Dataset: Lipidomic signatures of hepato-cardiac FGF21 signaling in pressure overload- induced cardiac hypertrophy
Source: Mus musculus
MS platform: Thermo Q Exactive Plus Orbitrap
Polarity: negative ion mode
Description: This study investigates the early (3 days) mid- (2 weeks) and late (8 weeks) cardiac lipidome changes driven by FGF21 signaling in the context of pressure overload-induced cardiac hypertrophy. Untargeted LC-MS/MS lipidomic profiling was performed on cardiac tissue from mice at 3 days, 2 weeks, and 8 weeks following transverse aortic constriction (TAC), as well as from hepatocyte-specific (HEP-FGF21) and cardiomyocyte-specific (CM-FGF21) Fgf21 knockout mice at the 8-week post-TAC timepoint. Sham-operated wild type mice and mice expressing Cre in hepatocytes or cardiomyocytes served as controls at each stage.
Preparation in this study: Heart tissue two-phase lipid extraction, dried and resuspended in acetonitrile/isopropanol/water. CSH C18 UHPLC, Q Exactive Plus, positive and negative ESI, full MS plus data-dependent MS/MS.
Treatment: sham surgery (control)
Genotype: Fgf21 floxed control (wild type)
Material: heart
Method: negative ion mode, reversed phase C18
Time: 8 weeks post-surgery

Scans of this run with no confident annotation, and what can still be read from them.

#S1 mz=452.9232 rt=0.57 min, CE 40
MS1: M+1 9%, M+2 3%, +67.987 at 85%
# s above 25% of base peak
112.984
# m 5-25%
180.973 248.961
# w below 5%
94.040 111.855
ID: Likely inorganic or metal-containing ion. Estimated probability 0.80.

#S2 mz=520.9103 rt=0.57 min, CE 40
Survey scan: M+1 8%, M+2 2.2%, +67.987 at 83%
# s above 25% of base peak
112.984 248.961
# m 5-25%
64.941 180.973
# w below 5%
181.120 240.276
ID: Likely inorganic or metal-containing ion. Estimated probability 0.80.

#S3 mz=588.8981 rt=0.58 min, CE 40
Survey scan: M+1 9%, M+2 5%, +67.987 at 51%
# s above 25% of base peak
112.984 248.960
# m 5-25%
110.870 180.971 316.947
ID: Likely inorganic or metal-containing ion. Estimated probability 0.80.

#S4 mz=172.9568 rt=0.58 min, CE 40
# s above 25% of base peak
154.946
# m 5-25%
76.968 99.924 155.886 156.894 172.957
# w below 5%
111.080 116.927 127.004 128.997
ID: Likely inorganic or metal-containing ion. Estimated probability 0.80.

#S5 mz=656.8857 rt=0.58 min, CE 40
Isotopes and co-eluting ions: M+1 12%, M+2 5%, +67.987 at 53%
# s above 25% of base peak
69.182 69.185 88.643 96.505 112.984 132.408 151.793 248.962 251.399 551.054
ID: Likely inorganic or metal-containing ion. A better scan would help confirm this. Estimated probability 0.78.

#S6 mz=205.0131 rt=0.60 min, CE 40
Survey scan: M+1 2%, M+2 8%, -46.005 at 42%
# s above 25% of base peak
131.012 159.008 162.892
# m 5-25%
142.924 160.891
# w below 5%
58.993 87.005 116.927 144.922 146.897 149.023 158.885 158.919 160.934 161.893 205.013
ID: Mass differences fit CH2O2 to 159.008, C2H2O3 to 131.012.

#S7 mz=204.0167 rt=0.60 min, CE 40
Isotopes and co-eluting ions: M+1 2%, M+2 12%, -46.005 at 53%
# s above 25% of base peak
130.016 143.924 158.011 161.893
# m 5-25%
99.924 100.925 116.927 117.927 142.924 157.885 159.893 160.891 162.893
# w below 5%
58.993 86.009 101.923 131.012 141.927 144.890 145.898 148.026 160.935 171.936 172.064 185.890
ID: Likely inorganic or metal-containing ion. Estimated probability 0.80.

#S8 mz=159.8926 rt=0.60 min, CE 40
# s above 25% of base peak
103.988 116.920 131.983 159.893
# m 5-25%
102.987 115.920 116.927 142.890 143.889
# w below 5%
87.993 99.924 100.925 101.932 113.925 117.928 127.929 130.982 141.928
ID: Likely inorganic or metal-containing ion. Estimated probability 0.80.

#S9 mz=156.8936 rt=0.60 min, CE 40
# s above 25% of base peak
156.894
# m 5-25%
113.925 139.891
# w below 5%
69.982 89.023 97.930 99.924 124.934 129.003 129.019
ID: Likely inorganic or metal-containing ion. Estimated probability 0.80.

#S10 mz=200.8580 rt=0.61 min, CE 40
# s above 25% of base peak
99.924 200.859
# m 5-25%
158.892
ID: Likely inorganic or metal-containing ion. Estimated probability 0.80.

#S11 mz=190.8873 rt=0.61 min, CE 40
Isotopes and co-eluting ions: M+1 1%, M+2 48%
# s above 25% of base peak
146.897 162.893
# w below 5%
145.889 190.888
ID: Likely inorganic or metal-containing ion. Estimated probability 0.80.

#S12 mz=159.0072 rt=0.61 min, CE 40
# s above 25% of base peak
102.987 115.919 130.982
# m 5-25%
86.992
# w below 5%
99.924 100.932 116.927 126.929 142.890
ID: Likely inorganic or metal-containing ion. Estimated probability 0.80. The spectrum may be mixed.

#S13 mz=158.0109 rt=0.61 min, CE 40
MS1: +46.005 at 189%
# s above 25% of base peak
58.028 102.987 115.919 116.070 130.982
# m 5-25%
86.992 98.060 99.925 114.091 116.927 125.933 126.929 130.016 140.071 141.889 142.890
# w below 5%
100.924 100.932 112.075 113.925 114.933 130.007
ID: Likely inorganic or metal-containing ion. Estimated probability 0.80.

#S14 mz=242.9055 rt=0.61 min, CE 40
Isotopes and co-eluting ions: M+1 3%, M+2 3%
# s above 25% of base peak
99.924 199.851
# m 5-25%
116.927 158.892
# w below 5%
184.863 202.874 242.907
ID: Likely inorganic or metal-containing ion. Estimated probability 0.80.

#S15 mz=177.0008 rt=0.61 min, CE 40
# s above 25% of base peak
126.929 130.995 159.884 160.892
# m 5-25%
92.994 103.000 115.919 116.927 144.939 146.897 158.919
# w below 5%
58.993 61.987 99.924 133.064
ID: Likely inorganic or metal-containing ion. Estimated probability 0.80.

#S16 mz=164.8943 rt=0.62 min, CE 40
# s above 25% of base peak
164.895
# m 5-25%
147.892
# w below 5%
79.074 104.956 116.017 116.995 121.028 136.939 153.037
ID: Likely inorganic or metal-containing ion. Estimated probability 0.80.

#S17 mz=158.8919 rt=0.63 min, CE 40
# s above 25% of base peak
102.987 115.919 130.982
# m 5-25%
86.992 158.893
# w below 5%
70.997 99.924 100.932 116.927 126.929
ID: Likely inorganic or metal-containing ion. Estimated probability 0.80. The spectrum may be mixed.

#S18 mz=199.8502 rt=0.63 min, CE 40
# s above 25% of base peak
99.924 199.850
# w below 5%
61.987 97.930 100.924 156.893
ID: Likely inorganic or metal-containing ion. Estimated probability 0.80.

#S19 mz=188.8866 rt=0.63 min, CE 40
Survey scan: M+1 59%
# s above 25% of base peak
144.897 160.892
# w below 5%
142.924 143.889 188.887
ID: Likely inorganic or metal-containing ion. Estimated probability 0.80.
